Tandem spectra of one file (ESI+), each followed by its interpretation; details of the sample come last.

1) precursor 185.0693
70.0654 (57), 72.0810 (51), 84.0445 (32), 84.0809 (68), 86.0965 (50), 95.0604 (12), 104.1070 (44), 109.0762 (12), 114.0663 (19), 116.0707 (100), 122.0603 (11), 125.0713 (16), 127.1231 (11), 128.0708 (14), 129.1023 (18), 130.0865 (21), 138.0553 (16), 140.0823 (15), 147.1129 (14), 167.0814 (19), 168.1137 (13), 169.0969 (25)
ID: Ion formula probably C6H14KN2O2+. RT = 21 s.
Peak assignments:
m/z 130.0865 C6H12NO2+ (loss of H2KN)
m/z 129.1023 C6H13N2O+ (loss of HKO)
m/z 128.0708 C6H10NO2+ (loss of H4KN)
m/z 116.0707 C5H10NO2+ (loss of CH4KN)
m/z 109.0762 C6H9N2+ (loss of H5KO2)
m/z 104.1070 C5H14NO+ (loss of CKNO)
m/z 95.0604 C5H7N2+ (loss of CH7KO2)
m/z 86.0965 C5H12N+ (loss of CH2KNO2)
m/z 84.0809 C5H10N+
m/z 84.0445 C4H6NO+
m/z 72.0810 C4H10N+
m/z 70.0654 C4H8N+

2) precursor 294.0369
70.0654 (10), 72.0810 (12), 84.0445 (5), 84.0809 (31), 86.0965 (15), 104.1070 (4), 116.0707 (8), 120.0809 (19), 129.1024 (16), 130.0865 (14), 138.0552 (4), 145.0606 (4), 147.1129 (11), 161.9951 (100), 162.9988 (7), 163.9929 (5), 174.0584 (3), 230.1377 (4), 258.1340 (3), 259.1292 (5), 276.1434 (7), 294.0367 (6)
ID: Reads as metal adduct ion. RT = 22 s

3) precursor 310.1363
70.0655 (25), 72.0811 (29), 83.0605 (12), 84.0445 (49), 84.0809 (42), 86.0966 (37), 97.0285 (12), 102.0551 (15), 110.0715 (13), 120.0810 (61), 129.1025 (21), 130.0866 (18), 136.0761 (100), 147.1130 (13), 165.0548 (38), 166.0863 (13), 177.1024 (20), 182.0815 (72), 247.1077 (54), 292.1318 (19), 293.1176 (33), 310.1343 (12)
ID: [M+H]+ of C14H19N3O5; a weak lead is Gln-Tyr, NC(=O)CCC(N)C(=O)NC(Cc1ccc(O)cc1)C(=O)O or something close to it. Likely class: Carboxylic acids and derivatives. RT = 37 s.
Peak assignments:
m/z 292.1318 C14H18N3O4+ (loss of H2O)
m/z 247.1077 C13H15N2O3+ (loss of CH5NO2)
m/z 182.0815 C9H12NO3+
m/z 177.1024 C10H13N2O+
m/z 166.0863 C9H12NO2+
m/z 165.0548 C9H9O3+
m/z 147.1130 C6H15N2O2+
m/z 136.0761 C8H10NO+
m/z 130.0866 C6H12NO2+
m/z 129.1025 C6H13N2O+
m/z 120.0810 C8H10N+
m/z 110.0715 C5H8N3+
m/z 102.0551 C4H8NO2+
m/z 97.0285 C5H5O2+
m/z 86.0966 C5H12N+
m/z 84.0809 C5H10N+
m/z 84.0445 C4H6NO+
m/z 83.0605 C4H7N2+
m/z 72.0811 C4H10N+
m/z 70.0655 C4H8N+
Possible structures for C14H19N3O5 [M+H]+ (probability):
0.66 Gln-Tyr, NC(=O)CCC(N)C(=O)NC(Cc1ccc(O)cc1)C(=O)O
0.34 not listed

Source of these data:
Sample origin: Mus musculus
Instrument: Q-Exactive
Preparation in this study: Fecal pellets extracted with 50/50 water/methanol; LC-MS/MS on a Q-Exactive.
This injection: genotype: LDLR knockout; extract: 50/50 water/methanol; latitude and longitude as deposited: 32.84 N, 117.26 W; cage: 2; time: collection 1; medium: high-fat diet; material: feces; setting: In chamber; dose: 8 weeks; treatment: intermittent hypoxia (IHH)
Project: Mouse Fecal Metabolites
Accession: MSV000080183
